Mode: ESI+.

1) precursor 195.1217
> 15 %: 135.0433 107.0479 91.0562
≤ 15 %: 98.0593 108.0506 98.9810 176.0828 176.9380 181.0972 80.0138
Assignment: Ion formula probably C11H16NO2+. The selected precursor is its M+1 isotope peak. tR 320 s.

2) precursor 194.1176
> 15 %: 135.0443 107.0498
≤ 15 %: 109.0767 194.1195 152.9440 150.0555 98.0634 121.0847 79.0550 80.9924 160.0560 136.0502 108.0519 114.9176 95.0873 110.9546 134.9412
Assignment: Composition C11H16NO2+; not identified further. This scan alone may not settle the call. tR 326 s.
Candidates, with the chance of each: (4-carboxyphenyl)methyl-trimethylazanium, C[N+](C)(C)Cc1ccc(C(=O)O)cc1 as [M]+ 0.13 | 2-phenyl-2-(trimethylazaniumyl)acetate, C[N+](C)(C)C(C(=O)[O-])c1ccccc1 as [M+H]+ 0.03 | C[N+](C)(C)CC(=O)c1ccc(O)cc1 as [M]+ (in silico) 0.03 | something else 0.81
Fragment ions: m/z 194.1195 precursor | m/z 150.0555 C8H8NO2+ | m/z 135.0443 C8H7O2+ | m/z 107.0498 C7H7O+ | m/z 79.0550 C6H7+

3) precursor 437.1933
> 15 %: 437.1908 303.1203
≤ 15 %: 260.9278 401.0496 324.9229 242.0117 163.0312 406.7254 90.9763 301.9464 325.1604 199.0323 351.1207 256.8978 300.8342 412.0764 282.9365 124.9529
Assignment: Ion formula probably C24H30NaO6+. This scan alone may not settle the call. tR 329 s.

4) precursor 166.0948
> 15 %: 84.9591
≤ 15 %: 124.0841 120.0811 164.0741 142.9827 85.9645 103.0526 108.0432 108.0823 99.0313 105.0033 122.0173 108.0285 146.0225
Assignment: Losses from the precursor: C2H2O to 124.0841. No confident formula. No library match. tR 338 s.

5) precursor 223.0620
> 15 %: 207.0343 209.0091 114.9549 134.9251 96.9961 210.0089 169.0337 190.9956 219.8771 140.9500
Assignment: Likely iron adduct ion: FeC7H19O4+. This scan alone may not settle the call. tR 355 s.

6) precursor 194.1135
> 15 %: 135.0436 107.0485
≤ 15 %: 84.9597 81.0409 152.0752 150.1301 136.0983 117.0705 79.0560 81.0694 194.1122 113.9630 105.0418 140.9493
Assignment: Low-mass fragments fit 81.0694 C6H9+. No confident formula. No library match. tR 358 s.

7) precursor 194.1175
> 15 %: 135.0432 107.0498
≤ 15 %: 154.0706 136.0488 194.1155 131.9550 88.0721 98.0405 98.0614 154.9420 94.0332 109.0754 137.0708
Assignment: Composition C11H16NO2+; not identified further. This scan alone may not settle the call. tR 362 s.
Fragment ions: m/z 194.1155 precursor | m/z 135.0432 C8H7O2+ | m/z 107.0498 C7H7O+

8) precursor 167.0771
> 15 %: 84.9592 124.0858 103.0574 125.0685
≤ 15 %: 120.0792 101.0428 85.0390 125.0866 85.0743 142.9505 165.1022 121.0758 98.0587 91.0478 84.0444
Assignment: Low-mass fragments fit 85.0390 C3H5N2O+. No confident formula. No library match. tR 364 s.

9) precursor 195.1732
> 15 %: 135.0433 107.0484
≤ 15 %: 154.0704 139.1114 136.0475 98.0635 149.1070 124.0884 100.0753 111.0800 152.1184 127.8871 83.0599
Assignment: Ion formula probably C13H23O+. This scan alone may not settle the call. Some main peaks are unassigned, so the spectrum may be mixed. tR 370 s.

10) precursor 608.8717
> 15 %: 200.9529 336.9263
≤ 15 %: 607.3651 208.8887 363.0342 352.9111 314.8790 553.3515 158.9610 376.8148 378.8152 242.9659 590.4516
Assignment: Likely inorganic or metal-containing ion. tR 376 s.

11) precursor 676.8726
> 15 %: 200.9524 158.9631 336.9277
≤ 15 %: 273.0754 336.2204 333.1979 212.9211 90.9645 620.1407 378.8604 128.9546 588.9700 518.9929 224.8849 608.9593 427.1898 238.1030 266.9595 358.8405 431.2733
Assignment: Likely inorganic or metal-containing ion. tR 383 s.

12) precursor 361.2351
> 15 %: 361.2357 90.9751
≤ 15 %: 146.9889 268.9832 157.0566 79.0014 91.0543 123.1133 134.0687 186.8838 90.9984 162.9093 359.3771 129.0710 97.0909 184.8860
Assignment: Ion formula probably C20H34NaO4+. This scan alone may not settle the call. tR 384 s.

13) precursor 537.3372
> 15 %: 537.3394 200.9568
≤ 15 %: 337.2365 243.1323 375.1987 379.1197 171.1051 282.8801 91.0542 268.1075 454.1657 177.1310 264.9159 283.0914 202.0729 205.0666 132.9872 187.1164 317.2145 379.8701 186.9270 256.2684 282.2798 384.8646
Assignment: Ion formula probably C28H50NaO8+. This scan alone may not settle the call. tR 386 s.

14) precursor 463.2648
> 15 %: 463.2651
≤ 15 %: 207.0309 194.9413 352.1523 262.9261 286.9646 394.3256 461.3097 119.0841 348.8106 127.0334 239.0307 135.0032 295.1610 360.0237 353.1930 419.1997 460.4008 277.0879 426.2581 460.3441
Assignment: Ion formula probably C24H40NaO7+. This scan alone may not settle the call. tR 389 s.

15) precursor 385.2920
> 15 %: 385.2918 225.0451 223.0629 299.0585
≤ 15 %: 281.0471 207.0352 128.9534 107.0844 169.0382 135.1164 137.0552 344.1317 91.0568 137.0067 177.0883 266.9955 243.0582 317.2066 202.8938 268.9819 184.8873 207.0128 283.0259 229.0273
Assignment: Likely siloxane background ion. This scan alone may not settle the call. tR 393 s.

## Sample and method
Acquired on: maXis
Sample: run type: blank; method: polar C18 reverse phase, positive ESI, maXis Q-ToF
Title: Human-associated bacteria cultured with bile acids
